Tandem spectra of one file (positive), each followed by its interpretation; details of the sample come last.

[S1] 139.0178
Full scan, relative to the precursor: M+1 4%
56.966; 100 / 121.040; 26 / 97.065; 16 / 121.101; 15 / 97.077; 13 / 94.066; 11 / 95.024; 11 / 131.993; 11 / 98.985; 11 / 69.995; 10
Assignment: Unassigned. tR 981 s. Energy setting: 35.

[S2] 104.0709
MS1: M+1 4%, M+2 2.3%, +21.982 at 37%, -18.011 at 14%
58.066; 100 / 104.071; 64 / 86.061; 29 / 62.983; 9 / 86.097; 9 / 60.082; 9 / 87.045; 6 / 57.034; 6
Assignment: [M+H]+ of C4H9NO2; a weak lead is 3-aminoisobutanoic acid, CC(CN)C(=O)O or something close to it. (p = 0.57). tR 983 s. Energy setting: 35.
Possible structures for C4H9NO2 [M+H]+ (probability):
  3-aminoisobutanoic acid, CC(CN)C(=O)O 0.35
  none of these 0.65
Fragment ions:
  57.034 = C3H5O+ (CH5NO lost)
  58.066 = C3H8N+ (CH2O2 lost)
  60.082 = C3H10N+ (CO2 lost)
  86.061 = C4H8NO+ (H2O lost)
  87.045 = C4H7O2+ (NH3 lost)
  104.071 = C4H10NO2+ precursor

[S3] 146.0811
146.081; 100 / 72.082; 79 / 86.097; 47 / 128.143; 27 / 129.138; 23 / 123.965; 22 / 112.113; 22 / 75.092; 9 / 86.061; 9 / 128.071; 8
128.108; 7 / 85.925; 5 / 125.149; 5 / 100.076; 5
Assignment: Tentative composition C6H12NO3+. This spectrum alone may not be enough to confirm it. (p = 0.59) The spectrum may be mixed. tR 985 s. Energy setting: 35.
Fragment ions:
  72.082 = C4H10N+ (C2H2O3 lost)
  86.061 = C4H8NO+ (C2H4O2 lost)
  100.076 = C5H10NO+ (CH2O2 lost)
  128.071 = C6H10NO2+ (H2O lost)
  146.081 = C6H12NO3+ precursor

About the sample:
This injection: blank or medium control
